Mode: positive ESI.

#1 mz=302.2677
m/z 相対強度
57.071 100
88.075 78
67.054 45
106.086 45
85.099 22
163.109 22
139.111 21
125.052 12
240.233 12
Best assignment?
Likely formula C17H35NO3 ([M+H]+, ion C17H36NO3+). Retention time: 26.0 min.
Fragment ions: 240.233 C15H30NO+ loss of C2H6O2; 139.111 C9H15O+ loss of C8H21NO2; 106.086 C4H12NO2+ loss of C13H24O; 88.075 C4H10NO+; 67.054 C5H7+; 57.071 C4H9+

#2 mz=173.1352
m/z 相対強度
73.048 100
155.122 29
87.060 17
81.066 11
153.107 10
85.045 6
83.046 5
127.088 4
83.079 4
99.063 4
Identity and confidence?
Reads as siloxane background ion. Retention time: 26.0 min.

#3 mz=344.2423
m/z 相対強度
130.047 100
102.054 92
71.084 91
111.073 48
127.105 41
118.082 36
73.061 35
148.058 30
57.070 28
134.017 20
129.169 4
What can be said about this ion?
Likely formula C18H33NO5 ([M+H]+, ion C18H34NO5+). Retention time: 26.0 min.

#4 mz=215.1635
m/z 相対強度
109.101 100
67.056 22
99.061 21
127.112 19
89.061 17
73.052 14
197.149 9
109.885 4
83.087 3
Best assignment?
Best ion formula, uncertain: C12H23O3+. Retention time: 26.0 min.
Fragment ions: 127.112 C8H15O+ loss of C4H8O2; 109.101 C8H13+ loss of C4H10O3

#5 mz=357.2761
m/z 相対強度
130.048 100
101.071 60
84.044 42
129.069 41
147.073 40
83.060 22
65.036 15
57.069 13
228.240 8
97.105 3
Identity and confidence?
[M+H]+ of C19H36N2O4; a weak lead is Gln-C14:0, CCCCCCCCCCCCCC(=O)NC(CCC(N)=O)C(=O)O or something close to it. Likely class: Carboxylic acids and derivatives. Retention time: 26.1 min.
Fragment ions: 130.048 C5H8NO3+; 129.069 C10H9+; 101.071 C4H9N2O+; 84.044 C4H6NO+; 83.060 C4H7N2+; 57.069 C4H9+
Possible structures for C19H36N2O4 [M+H]+ (probability): Gln-C14:0, CCCCCCCCCCCCCC(=O)NC(CCC(N)=O)C(=O)O, p=0.66; 5-amino-5-oxo-4-(tetradecanoylamino)pentanoic acid, CCCCCCCCCCCCCC(=O)NC(CCC(=O)O)C(N)=O, p=0.03; none of these, p=0.31

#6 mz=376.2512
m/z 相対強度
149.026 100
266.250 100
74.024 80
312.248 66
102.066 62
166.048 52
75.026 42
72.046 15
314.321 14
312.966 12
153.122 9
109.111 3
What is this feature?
Likely formula C19H37NO4S ([M+H]+, ion C19H38NO4S+). This scan alone may not settle the call. Retention time: 26.1 min.
Fragment ions: 266.250 C17H32NO+ loss of C2H6O3S; 149.026 C5H9O3S+; 75.026 C3H7S+; 74.024 C2H4NO2+; 72.046 C3H6NO+

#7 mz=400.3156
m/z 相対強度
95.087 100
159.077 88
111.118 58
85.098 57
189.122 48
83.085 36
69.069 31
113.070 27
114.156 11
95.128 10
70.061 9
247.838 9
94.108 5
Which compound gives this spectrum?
Likely formula C21H41N3O4 ([M+H]+, ion C21H42N3O4+). Retention time: 26.4 min.
Fragment ions: 189.122 C8H17N2O3+; 159.077 C6H11N2O3+; 113.070 C5H9N2O+; 111.118 C8H15+; 95.087 C7H11+; 83.085 C6H11+; 69.069 C5H9+

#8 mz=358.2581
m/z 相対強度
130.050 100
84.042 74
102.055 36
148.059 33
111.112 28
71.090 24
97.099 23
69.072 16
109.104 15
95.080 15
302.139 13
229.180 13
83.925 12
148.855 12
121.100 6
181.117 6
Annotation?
Small ions: 102.055 C4H8NO2+, 97.099 C7H13+, 69.072 C5H9+. No confident formula. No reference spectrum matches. Retention time: 26.4 min.

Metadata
Species: Streptomyces sp.
Acquired on: 6530A Q-TOF LC/MS
Preparation in this study: Bacterial extracts at 300 ng/uL, 2 uL injection, reverse phase C18 LC, positive electrospray ionization on an Agilent 6530A Q-TOF.
Latitude and longitude as deposited: 26.59 N, 102.03 W
Title: Mexican Actinobacterial Isolates
